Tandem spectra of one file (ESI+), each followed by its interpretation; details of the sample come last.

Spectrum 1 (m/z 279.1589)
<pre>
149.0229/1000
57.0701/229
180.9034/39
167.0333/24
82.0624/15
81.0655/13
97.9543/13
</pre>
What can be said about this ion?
Tentatively Dibutyl phthalate, CCCCOC(=O)c1ccccc1C(=O)OCCCC or a related isomer (C16H22O4, [M+H]+). (p = 0.55).
Structure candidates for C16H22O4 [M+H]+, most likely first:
  Dibutyl phthalate, CCCCOC(=O)c1ccccc1C(=O)OCCCC, p=0.55
  Diisobutyl phthalate, CC(C)COC(=O)c1ccccc1C(=O)OCC(C)C, p=0.11
  something else, p=0.34
Annotated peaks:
  149.0229 C8H5O3+
  57.0701 C4H9+

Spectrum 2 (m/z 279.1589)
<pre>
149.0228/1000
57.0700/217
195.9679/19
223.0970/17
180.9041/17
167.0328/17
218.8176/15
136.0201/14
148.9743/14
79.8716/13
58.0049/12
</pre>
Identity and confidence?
Tentatively Dibutyl phthalate, CCCCOC(=O)c1ccccc1C(=O)OCCCC or a related isomer (C16H22O4, [M+H]+). Likely class: Benzene and substituted derivatives. (p = 0.55).
Structure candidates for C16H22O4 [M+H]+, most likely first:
  Dibutyl phthalate, CCCCOC(=O)c1ccccc1C(=O)OCCCC, p=0.55
  Diisobutyl phthalate, CC(C)COC(=O)c1ccccc1C(=O)OCC(C)C, p=0.11
  something else, p=0.34
Annotated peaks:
  149.0228 C8H5O3+
  57.0700 C4H9+

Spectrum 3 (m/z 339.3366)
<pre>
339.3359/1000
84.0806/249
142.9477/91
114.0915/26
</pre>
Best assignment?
Tentative composition C21H43N2O+. (p = 0.74).
Annotated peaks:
  339.3359 C21H43N2O+ precursor
  114.0915 C6H12NO+
  84.0806 C5H10N+

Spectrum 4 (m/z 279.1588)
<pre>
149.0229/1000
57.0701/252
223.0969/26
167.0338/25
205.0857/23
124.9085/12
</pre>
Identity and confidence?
Tentatively Dibutyl phthalate, CCCCOC(=O)c1ccccc1C(=O)OCCCC or a related isomer (C16H22O4, [M+H]+). Likely class: Benzene and substituted derivatives. (p = 0.55).
Structure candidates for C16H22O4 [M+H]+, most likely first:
  Dibutyl phthalate, CCCCOC(=O)c1ccccc1C(=O)OCCCC, p=0.55
  Diisobutyl phthalate, CC(C)COC(=O)c1ccccc1C(=O)OCC(C)C, p=0.11
  something else, p=0.34
Annotated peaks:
  149.0229 C8H5O3+
  57.0701 C4H9+

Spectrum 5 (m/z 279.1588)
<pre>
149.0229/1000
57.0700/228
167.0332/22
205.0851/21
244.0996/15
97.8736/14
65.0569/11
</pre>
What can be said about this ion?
Tentatively Dibutyl phthalate, CCCCOC(=O)c1ccccc1C(=O)OCCCC or a related isomer (C16H22O4, [M+H]+). Likely class: Benzene and substituted derivatives. (p = 0.55).
Structure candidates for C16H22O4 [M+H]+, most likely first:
  Dibutyl phthalate, CCCCOC(=O)c1ccccc1C(=O)OCCCC, p=0.55
  Diisobutyl phthalate, CC(C)COC(=O)c1ccccc1C(=O)OCC(C)C, p=0.11
  something else, p=0.34
Annotated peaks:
  149.0229 C8H5O3+
  57.0700 C4H9+

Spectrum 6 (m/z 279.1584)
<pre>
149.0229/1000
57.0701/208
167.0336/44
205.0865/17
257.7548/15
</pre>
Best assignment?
Tentatively Dibutyl phthalate, CCCCOC(=O)c1ccccc1C(=O)OCCCC or a related isomer (C16H22O4, [M+H]+). Likely class: Benzene and substituted derivatives. (p = 0.52).
Structure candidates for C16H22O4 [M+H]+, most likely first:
  Dibutyl phthalate, CCCCOC(=O)c1ccccc1C(=O)OCCCC, p=0.52
  Diisobutyl phthalate, CC(C)COC(=O)c1ccccc1C(=O)OCC(C)C, p=0.15
  something else, p=0.33
Annotated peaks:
  167.0336 C8H7O4+
  149.0229 C8H5O3+
  57.0701 C4H9+

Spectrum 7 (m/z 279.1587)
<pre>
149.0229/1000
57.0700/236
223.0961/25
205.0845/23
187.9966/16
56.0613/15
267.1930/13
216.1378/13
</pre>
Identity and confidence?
[M+H]+ of C16H22O4; probably Dibutyl phthalate, CCCCOC(=O)c1ccccc1C(=O)OCCCC or a near isomer. Likely class: Benzene and substituted derivatives. (p = 0.80).
Structure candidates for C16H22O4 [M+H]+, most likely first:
  Dibutyl phthalate, CCCCOC(=O)c1ccccc1C(=O)OCCCC, p=0.80
  Diisobutyl phthalate, CC(C)COC(=O)c1ccccc1C(=O)OCC(C)C, p=0.07
  something else, p=0.13
Annotated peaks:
  149.0229 C8H5O3+
  57.0700 C4H9+

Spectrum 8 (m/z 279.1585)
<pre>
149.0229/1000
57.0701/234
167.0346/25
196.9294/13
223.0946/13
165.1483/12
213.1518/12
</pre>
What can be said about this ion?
Tentatively Dibutyl phthalate, CCCCOC(=O)c1ccccc1C(=O)OCCCC or a related isomer (C16H22O4, [M+H]+). Likely class: Benzene and substituted derivatives. (p = 0.55).
Structure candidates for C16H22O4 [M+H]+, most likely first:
  Dibutyl phthalate, CCCCOC(=O)c1ccccc1C(=O)OCCCC, p=0.55
  Diisobutyl phthalate, CC(C)COC(=O)c1ccccc1C(=O)OCC(C)C, p=0.11
  something else, p=0.34
Annotated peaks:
  149.0229 C8H5O3+
  57.0701 C4H9+

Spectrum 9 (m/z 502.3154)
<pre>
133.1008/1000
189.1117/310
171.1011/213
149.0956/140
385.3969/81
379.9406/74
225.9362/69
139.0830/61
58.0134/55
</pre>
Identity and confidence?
[M+NH4]+ of C29H40O6, probably CCCc1ccc(C2OC(C(O)CO)C3OC(c4ccc(CCC)cc4)OC(CCC)C3O2)cc1. Likely class: Benzene and substituted derivatives. (p = 0.79).
Structure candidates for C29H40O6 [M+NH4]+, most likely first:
  CCCc1ccc(C2OC(C(O)CO)C3OC(c4ccc(CCC)cc4)OC(CCC)C3O2)cc1, p=0.79
  something else, p=0.21
Annotated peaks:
  189.1117 C9H17O4+
  171.1011 C9H15O3+
  149.0956 C10H13O+
  133.1008 C10H13+

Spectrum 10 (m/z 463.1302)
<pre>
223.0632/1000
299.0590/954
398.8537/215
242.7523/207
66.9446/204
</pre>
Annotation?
The ion is C23H22F3N2O3S+. This scan alone may not settle the call. (p = 0.91).

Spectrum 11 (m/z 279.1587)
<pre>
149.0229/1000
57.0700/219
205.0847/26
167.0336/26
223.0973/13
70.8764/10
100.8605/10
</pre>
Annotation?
Tentatively Dibutyl phthalate, CCCCOC(=O)c1ccccc1C(=O)OCCCC or a related isomer (C16H22O4, [M+H]+). Likely class: Benzene and substituted derivatives. (p = 0.55).
Structure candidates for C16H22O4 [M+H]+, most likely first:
  Dibutyl phthalate, CCCCOC(=O)c1ccccc1C(=O)OCCCC, p=0.55
  Diisobutyl phthalate, CC(C)COC(=O)c1ccccc1C(=O)OCC(C)C, p=0.11
  something else, p=0.34
Annotated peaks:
  149.0229 C8H5O3+
  57.0700 C4H9+

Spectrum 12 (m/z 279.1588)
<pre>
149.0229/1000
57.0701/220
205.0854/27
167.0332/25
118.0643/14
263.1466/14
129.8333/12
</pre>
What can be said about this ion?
Tentatively Dibutyl phthalate, CCCCOC(=O)c1ccccc1C(=O)OCCCC or a related isomer (C16H22O4, [M+H]+). (p = 0.55).
Structure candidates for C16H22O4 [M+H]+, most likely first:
  Dibutyl phthalate, CCCCOC(=O)c1ccccc1C(=O)OCCCC, p=0.55
  Diisobutyl phthalate, CC(C)COC(=O)c1ccccc1C(=O)OCC(C)C, p=0.11
  something else, p=0.34
Annotated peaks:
  149.0229 C8H5O3+
  57.0701 C4H9+

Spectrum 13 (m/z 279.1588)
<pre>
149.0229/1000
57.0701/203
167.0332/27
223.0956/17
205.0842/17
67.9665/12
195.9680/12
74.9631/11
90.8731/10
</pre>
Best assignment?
Tentatively Dibutyl phthalate, CCCCOC(=O)c1ccccc1C(=O)OCCCC or a related isomer (C16H22O4, [M+H]+). Likely class: Benzene and substituted derivatives. (p = 0.55).
Structure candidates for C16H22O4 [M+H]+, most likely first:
  Dibutyl phthalate, CCCCOC(=O)c1ccccc1C(=O)OCCCC, p=0.55
  Diisobutyl phthalate, CC(C)COC(=O)c1ccccc1C(=O)OCC(C)C, p=0.11
  something else, p=0.34
Annotated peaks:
  149.0229 C8H5O3+
  57.0701 C4H9+

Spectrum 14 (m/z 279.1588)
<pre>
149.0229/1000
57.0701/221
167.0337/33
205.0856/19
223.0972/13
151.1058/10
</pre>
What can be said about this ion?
Tentatively Dibutyl phthalate, CCCCOC(=O)c1ccccc1C(=O)OCCCC or a related isomer (C16H22O4, [M+H]+). Likely class: Benzene and substituted derivatives. (p = 0.55).
Structure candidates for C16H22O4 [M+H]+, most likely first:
  Dibutyl phthalate, CCCCOC(=O)c1ccccc1C(=O)OCCCC, p=0.55
  Diisobutyl phthalate, CC(C)COC(=O)c1ccccc1C(=O)OCC(C)C, p=0.11
  something else, p=0.34
Annotated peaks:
  149.0229 C8H5O3+
  57.0701 C4H9+

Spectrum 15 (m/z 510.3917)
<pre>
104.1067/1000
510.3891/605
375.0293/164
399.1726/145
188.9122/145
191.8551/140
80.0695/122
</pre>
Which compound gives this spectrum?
Tentatively the lipid LPC O-18:0 (C26H56NO6P, [M+H]+). (p = 0.60).
Annotated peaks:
  510.3891 C26H57NO6P+ precursor
  104.1067 C5H14NO+

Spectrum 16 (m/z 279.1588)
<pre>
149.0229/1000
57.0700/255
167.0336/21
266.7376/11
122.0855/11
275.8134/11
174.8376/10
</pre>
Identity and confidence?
Tentatively Dibutyl phthalate, CCCCOC(=O)c1ccccc1C(=O)OCCCC or a related isomer (C16H22O4, [M+H]+). (p = 0.55).
Structure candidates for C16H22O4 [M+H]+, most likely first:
  Dibutyl phthalate, CCCCOC(=O)c1ccccc1C(=O)OCCCC, p=0.55
  Diisobutyl phthalate, CC(C)COC(=O)c1ccccc1C(=O)OCC(C)C, p=0.11
  something else, p=0.34
Annotated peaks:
  149.0229 C8H5O3+
  57.0700 C4H9+

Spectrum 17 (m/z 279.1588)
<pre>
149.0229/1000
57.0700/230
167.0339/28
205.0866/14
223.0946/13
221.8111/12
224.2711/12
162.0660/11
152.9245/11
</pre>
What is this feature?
Tentatively Dibutyl phthalate, CCCCOC(=O)c1ccccc1C(=O)OCCCC or a related isomer (C16H22O4, [M+H]+). Likely class: Benzene and substituted derivatives. (p = 0.55).
Structure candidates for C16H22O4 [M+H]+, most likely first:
  Dibutyl phthalate, CCCCOC(=O)c1ccccc1C(=O)OCCCC, p=0.55
  Diisobutyl phthalate, CC(C)COC(=O)c1ccccc1C(=O)OCC(C)C, p=0.11
  something else, p=0.34
Annotated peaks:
  149.0229 C8H5O3+
  57.0700 C4H9+

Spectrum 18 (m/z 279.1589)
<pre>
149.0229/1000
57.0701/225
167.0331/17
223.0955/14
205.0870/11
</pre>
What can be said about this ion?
Tentatively Dibutyl phthalate, CCCCOC(=O)c1ccccc1C(=O)OCCCC or a related isomer (C16H22O4, [M+H]+). (p = 0.55).
Structure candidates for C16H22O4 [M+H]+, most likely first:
  Dibutyl phthalate, CCCCOC(=O)c1ccccc1C(=O)OCCCC, p=0.55
  Diisobutyl phthalate, CC(C)COC(=O)c1ccccc1C(=O)OCC(C)C, p=0.11
  something else, p=0.34
Annotated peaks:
  149.0229 C8H5O3+
  57.0701 C4H9+

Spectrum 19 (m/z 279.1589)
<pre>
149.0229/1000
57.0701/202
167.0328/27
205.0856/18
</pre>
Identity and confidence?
Tentatively Dibutyl phthalate, CCCCOC(=O)c1ccccc1C(=O)OCCCC or a related isomer (C16H22O4, [M+H]+). Likely class: Benzene and substituted derivatives. (p = 0.55).
Structure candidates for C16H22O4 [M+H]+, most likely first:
  Dibutyl phthalate, CCCCOC(=O)c1ccccc1C(=O)OCCCC, p=0.55
  Diisobutyl phthalate, CC(C)COC(=O)c1ccccc1C(=O)OCC(C)C, p=0.11
  something else, p=0.34
Annotated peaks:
  149.0229 C8H5O3+
  57.0701 C4H9+

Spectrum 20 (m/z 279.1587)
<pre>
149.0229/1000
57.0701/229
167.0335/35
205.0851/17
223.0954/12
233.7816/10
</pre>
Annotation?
Tentatively Dibutyl phthalate, CCCCOC(=O)c1ccccc1C(=O)OCCCC or a related isomer (C16H22O4, [M+H]+). Likely class: Benzene and substituted derivatives. (p = 0.55).
Structure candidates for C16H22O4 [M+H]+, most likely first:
  Dibutyl phthalate, CCCCOC(=O)c1ccccc1C(=O)OCCCC, p=0.55
  Diisobutyl phthalate, CC(C)COC(=O)c1ccccc1C(=O)OCC(C)C, p=0.11
  something else, p=0.34
Annotated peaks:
  149.0229 C8H5O3+
  57.0701 C4H9+

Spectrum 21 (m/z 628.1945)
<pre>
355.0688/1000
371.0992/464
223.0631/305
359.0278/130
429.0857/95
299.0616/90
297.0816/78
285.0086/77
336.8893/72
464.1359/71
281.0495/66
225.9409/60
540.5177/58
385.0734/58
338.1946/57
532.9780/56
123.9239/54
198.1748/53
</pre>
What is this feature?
Likely siloxane background ion. (p = 0.95).

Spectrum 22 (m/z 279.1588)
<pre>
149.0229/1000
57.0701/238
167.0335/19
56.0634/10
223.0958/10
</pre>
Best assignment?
Tentatively Dibutyl phthalate, CCCCOC(=O)c1ccccc1C(=O)OCCCC or a related isomer (C16H22O4, [M+H]+). Likely class: Benzene and substituted derivatives. (p = 0.55).
Structure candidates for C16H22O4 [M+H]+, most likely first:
  Dibutyl phthalate, CCCCOC(=O)c1ccccc1C(=O)OCCCC, p=0.55
  Diisobutyl phthalate, CC(C)COC(=O)c1ccccc1C(=O)OCC(C)C, p=0.11
  something else, p=0.34
Annotated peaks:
  149.0229 C8H5O3+
  57.0701 C4H9+

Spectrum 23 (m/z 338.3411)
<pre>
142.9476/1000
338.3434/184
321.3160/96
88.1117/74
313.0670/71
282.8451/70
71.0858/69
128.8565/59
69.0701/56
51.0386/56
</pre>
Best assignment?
Tentative composition C22H44NO+. This scan alone may not settle the call. Much of the strong signal is not assigned to this ion.

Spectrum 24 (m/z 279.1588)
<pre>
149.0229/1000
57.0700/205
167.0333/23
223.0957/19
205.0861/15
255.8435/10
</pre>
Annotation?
Tentatively Dibutyl phthalate, CCCCOC(=O)c1ccccc1C(=O)OCCCC or a related isomer (C16H22O4, [M+H]+). (p = 0.55).
Structure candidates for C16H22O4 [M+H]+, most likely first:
  Dibutyl phthalate, CCCCOC(=O)c1ccccc1C(=O)OCCCC, p=0.55
  Diisobutyl phthalate, CC(C)COC(=O)c1ccccc1C(=O)OCC(C)C, p=0.11
  something else, p=0.34
Annotated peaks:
  149.0229 C8H5O3+
  57.0700 C4H9+

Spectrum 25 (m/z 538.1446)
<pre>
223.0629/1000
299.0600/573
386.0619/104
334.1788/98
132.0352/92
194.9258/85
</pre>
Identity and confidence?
Likely siloxane background ion. This scan alone may not settle the call. (p = 0.93).

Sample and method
Species: Homo sapiens
Instrument: Thermo Q Exactive Orbitrap
Study design: Lipidomics of CWR22res prostate cancer cells comparing empty-vector control with THEM6 overexpression. Part of a study of how THEM6 shapes lipid remodelling, especially ether lipids, in castration-resistant prostate cancer. Each line was run in three biological replicates with three injection sets.
Preparation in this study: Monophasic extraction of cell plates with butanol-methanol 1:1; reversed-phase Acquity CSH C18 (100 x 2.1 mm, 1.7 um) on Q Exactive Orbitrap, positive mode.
Extract: butanol-methanol 1:1
Strain: CWR22res
Material: prostate cancer cells
Genotype: empty vector control
Dataset: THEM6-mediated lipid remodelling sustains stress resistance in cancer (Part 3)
